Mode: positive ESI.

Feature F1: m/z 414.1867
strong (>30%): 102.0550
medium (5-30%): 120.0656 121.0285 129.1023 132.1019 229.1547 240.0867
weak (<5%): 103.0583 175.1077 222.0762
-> Ranked ion formulas (unconfirmed): C18H28N3O8+ (score 0.53, explains 94%). The first would be C18H27N3O8 as [M+H]+. Under C18H28N3O8+: peaks explained: 240.0867 C11H14NO5+, 229.1547 C11H21N2O3+, 222.0762 C11H12NO4+, 175.1077 C7H15N2O3+, 132.1019 C6H14NO2+, 129.1023 C6H13N2O+, 121.0285 C7H5O2+, 120.0656 C4H10NO3+, 102.0550 C4H8NO2+. Retention time: 103 s.

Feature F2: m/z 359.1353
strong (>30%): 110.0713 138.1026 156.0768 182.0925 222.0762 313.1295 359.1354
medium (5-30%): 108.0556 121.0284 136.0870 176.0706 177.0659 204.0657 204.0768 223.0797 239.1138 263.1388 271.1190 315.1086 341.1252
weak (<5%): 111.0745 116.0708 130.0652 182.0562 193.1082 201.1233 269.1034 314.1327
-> Ion C17H19N4O5+, likely [M+H]+ of C17H18N4O5; structure open. Confidence 0.85. Retention time: 174 s.
Peak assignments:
359.1354 = precursor
341.1252 = C17H17N4O4+ loss of H2O
315.1086 = C15H15N4O4+ loss of C2H4O
313.1295 = C16H17N4O3+ loss of CH2O2
271.1190 = C14H15N4O2+ loss of C3H4O3
263.1388 = C14H19N2O3+ loss of C3N2O2
239.1138 = C10H15N4O3+
222.0762 = C11H12NO4+
204.0768 = C10H10N3O2+
204.0657 = C11H10NO3+
193.1082 = C9H13N4O+
182.0925 = C8H12N3O2+
182.0562 = C7H8N3O3+
177.0659 = C9H9N2O2+
176.0706 = C10H10NO2+
156.0768 = C6H10N3O2+
138.1026 = C7H12N3+
136.0870 = C7H10N3+
130.0652 = C9H8N+
121.0284 = C7H5O2+
116.0708 = C5H10NO2+
110.0713 = C5H8N3+
108.0556 = C5H6N3+
Structure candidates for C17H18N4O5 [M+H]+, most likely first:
CC1OC(c2ccccc2O)=NC1C(=O)NC(Cc1cnc[nH]1)C(=O)O (in silico), p=0.22
not listed, p=0.78

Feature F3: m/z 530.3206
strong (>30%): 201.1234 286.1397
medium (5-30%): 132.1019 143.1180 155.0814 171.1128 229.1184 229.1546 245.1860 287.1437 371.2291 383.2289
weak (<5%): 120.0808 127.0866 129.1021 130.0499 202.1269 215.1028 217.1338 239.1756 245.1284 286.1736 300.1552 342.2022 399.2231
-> Ion C24H44N5O8+, likely [M+H]+ of C24H43N5O8; structure open. A better scan would help confirm this. Confidence 0.88. Retention time: 188 s.
Peak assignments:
399.2231 = C18H31N4O6+
383.2289 = C18H31N4O5+
371.2291 = C17H31N4O5+
286.1397 = C12H20N3O5+
245.1860 = C12H25N2O3+
229.1546 = C11H21N2O3+
229.1184 = C10H17N2O4+
201.1234 = C9H17N2O3+
171.1128 = C8H15N2O2+
155.0814 = C7H11N2O2+
143.1180 = C7H15N2O+
132.1019 = C6H14NO2+

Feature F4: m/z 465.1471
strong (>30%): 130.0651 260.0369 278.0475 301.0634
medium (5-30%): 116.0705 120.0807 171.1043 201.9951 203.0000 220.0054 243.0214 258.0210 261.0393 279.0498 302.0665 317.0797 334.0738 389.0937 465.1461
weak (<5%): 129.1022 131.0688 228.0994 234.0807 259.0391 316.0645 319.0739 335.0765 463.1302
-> Low-mass fragments fit 130.0651 C9H8N+, 120.0807 C8H10N+, 116.0705 C5H10NO2+. Commonly read as 130.0651 (indole methylene), though other structures fit. Retention time: 192 s.

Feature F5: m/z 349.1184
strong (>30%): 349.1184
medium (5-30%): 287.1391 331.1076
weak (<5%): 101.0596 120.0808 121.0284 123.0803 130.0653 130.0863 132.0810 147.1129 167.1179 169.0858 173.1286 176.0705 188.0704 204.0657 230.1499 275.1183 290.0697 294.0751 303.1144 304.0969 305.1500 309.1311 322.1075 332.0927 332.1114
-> Ion C20H17N2O4+, likely [M+H]+ of C20H16N2O4; structure open. Confidence 0.82. Retention time: 195 s.
Peak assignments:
349.1184 = precursor
332.0927 = C20H14NO4+ loss of NH3
331.1076 = C20H15N2O3+ loss of H2O
322.1075 = C19H16NO4+ loss of HCN
304.0969 = C19H14NO3+ loss of CH3NO
303.1144 = C19H15N2O2+ loss of CH2O2
294.0751 = C17H12NO4+ loss of C3H5N
275.1183 = C18H15N2O+ loss of C2H2O3
204.0657 = C11H10NO3+
188.0704 = C11H10NO2+
176.0705 = C10H10NO2+
132.0810 = C9H10N+
130.0653 = C9H8N+
123.0803 = C8H11O+
121.0284 = C7H5O2+
120.0808 = C8H10N+
101.0596 = C5H9O2+

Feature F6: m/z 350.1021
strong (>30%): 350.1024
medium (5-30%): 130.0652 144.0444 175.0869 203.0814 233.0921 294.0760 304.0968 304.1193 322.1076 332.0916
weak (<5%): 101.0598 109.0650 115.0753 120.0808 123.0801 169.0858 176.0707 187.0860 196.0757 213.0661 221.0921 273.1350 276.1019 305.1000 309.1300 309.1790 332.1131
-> Best ion formula, uncertain: C20H16NO5+. Confidence 0.85. Retention time: 207 s.
Peak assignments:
350.1024 = precursor
332.0916 = C20H14NO4+ loss of H2O
322.1076 = C19H16NO4+ loss of CO
304.0968 = C19H14NO3+ loss of CH2O2
294.0760 = C17H12NO4+ loss of C3H4O
276.1019 = C18H14NO2+ loss of C2H2O3
196.0757 = C13H10NO+
176.0707 = C10H10NO2+
144.0444 = C9H6NO+
130.0652 = C9H8N+
120.0808 = C8H10N+
109.0650 = C7H9O+

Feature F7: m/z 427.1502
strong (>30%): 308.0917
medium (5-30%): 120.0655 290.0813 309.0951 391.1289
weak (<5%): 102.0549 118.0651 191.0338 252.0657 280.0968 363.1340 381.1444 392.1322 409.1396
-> Best ion formula, uncertain: C22H23N2O7+. Confidence 0.68. Retention time: 241 s.
Peak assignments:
391.1289 = C22H19N2O5+ loss of 2 H2O
308.0917 = C18H14NO4+
290.0813 = C18H12NO3+
120.0655 = C4H10NO3+

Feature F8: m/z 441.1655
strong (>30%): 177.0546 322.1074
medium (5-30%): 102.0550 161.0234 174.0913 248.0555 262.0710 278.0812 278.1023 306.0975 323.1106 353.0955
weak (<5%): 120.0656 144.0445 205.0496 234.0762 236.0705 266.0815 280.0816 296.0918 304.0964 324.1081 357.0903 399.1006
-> Best ion formula, uncertain: C23H25N2O7+. Confidence 0.54. Retention time: 248 s.
Peak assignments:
322.1074 = C19H16NO4+
306.0975 = C15H16NO6+
280.0816 = C13H14NO6+
278.1023 = C14H16NO5+
278.0812 = C17H12NO3+
262.0710 = C13H12NO5+
248.0555 = C12H10NO5+
234.0762 = C12H12NO4+
177.0546 = C10H9O3+
174.0913 = C11H12NO+
161.0234 = C9H5O3+
102.0550 = C4H8NO2+

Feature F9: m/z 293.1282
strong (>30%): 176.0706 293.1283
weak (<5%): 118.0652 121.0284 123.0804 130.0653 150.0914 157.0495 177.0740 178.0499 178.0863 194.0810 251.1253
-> Ion C18H17N2O2+, likely [M+H]+ of C18H16N2O2; structure open. Confidence 0.70. Retention time: 258 s.
Peak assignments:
293.1283 = precursor
176.0706 = C10H10NO2+

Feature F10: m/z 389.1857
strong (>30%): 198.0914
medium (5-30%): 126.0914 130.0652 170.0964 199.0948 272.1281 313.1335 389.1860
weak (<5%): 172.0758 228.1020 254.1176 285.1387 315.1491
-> Best ion formula, uncertain: C24H25N2O3+. Confidence 0.59. Retention time: 281 s.
Peak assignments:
389.1860 = precursor
313.1335 = C21H17N2O+ loss of C3H8O2
272.1281 = C16H18NO3+
198.0914 = C13H12NO+
170.0964 = C12H12N+
130.0652 = C9H8N+
126.0914 = C7H12NO+

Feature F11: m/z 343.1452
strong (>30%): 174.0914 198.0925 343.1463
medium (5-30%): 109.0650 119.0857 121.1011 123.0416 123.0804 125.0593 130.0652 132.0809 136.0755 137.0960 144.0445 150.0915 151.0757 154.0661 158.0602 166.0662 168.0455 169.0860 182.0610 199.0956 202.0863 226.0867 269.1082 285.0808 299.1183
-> Low-mass fragments fit 150.0915 C9H12NO+, 132.0809 C9H10N+, 130.0652 C9H8N+, 121.1011 C9H13+, 119.0857 C9H11+, 109.0650 C7H9O+. Commonly read as 130.0652 (indole methylene), though other structures fit. Ranked ion formulas (unconfirmed): C19H20FN2O3+ (score 0.17, explains 96%). Retention time: 283 s.

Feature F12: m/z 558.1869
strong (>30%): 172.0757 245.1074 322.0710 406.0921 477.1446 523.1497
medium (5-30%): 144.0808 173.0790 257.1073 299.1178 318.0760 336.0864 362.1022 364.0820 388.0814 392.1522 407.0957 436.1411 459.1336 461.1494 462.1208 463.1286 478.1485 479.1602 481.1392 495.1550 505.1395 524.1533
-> Best ion formula, uncertain: C30H28N3O8+. Confidence 0.56. Retention time: 285 s.
Peak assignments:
523.1497 = C30H23N2O7+ loss of H2O + NH3
505.1395 = C30H21N2O6+ loss of 2 H2O + NH3
495.1550 = C29H23N2O6+ loss of CH5NO2
481.1392 = C28H21N2O6+ loss of C2H7NO2
479.1602 = C29H23N2O5+ loss of CH5NO3
477.1446 = C29H21N2O5+ loss of CH7NO3
463.1286 = C28H19N2O5+ loss of C2H9NO3
461.1494 = C29H21N2O4+ loss of CH7NO4
459.1336 = C29H19N2O4+ loss of CH9NO4
406.0921 = C22H16NO7+
392.1522 = C26H20N2O2+•
388.0814 = C22H14NO6+
364.0820 = C20H14NO6+
362.1022 = C21H16NO5+
336.0864 = C19H14NO5+
322.0710 = C18H12NO5+
318.0760 = C19H12NO4+
299.1178 = C20H15N2O+
257.1073 = C18H13N2+
245.1074 = C17H13N2+
172.0757 = C11H10NO+
144.0808 = C10H10N+

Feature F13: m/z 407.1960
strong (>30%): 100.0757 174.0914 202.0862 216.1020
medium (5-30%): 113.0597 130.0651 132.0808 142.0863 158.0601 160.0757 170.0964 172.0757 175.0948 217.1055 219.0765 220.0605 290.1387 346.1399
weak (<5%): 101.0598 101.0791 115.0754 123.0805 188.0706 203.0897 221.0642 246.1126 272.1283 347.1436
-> Best ion formula, uncertain: C24H27N2O4+. Confidence 0.56. Retention time: 286 s.
Peak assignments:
290.1387 = C16H20NO4+
272.1283 = C16H18NO3+
220.0605 = C11H10NO4+
219.0765 = C11H11N2O3+
216.1020 = C13H14NO2+
202.0862 = C12H12NO2+
188.0706 = C11H10NO2+
174.0914 = C11H12NO+
172.0757 = C11H10NO+
170.0964 = C12H12N+
160.0757 = C10H10NO+
158.0601 = C10H8NO+
142.0863 = C7H12NO2+
132.0808 = C9H10N+
130.0651 = C9H8N+
123.0805 = C8H11O+
113.0597 = C6H9O2+
101.0598 = C5H9O2+
100.0757 = C5H10NO+

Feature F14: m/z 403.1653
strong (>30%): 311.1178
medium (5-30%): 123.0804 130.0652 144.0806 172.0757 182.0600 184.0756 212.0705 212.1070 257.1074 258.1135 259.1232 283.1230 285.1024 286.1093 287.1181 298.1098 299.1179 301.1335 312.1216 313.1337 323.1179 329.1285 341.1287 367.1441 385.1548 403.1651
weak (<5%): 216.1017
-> Ion C24H23N2O4+, likely [M+H]+ of C24H22N2O4; structure open. Confidence 0.79. Retention time: 291 s.
Peak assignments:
403.1651 = precursor
385.1548 = C24H21N2O3+ loss of H2O
367.1441 = C24H19N2O2+ loss of 2 H2O
341.1287 = C22H17N2O2+ loss of C2H6O2
329.1285 = C21H17N2O2+ loss of C3H6O2
323.1179 = C22H15N2O+ loss of C2H8O3
313.1337 = C21H17N2O+ loss of C3H6O3
311.1178 = C21H15N2O+ loss of C3H8O3
301.1335 = C20H17N2O+
299.1179 = C20H15N2O+
287.1181 = C19H15N2O+
285.1024 = C19H13N2O+
283.1230 = C20H15N2+
259.1232 = C18H15N2+
258.1135 = C15H16NO3+
257.1074 = C18H13N2+
216.1017 = C13H14NO2+
212.1070 = C14H14NO+
212.0705 = C13H10NO2+
184.0756 = C12H10NO+
182.0600 = C12H8NO+
172.0757 = C11H10NO+
144.0806 = C10H10N+
130.0652 = C9H8N+
123.0804 = C8H11O+

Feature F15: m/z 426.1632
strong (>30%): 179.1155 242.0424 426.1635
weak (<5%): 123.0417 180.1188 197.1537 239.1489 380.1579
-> Ranked ion formulas (unconfirmed): C20H25N3NaO6+ (score 0.12, explains 94%). Retention time: 295 s.

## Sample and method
Organism: Streptomyces sp.
Acquired on: Q Exactive
Time: 14 days
Medium: ISP-2 agar
Method: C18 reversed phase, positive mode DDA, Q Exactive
Material: culture extract
Extract: methanol
Title: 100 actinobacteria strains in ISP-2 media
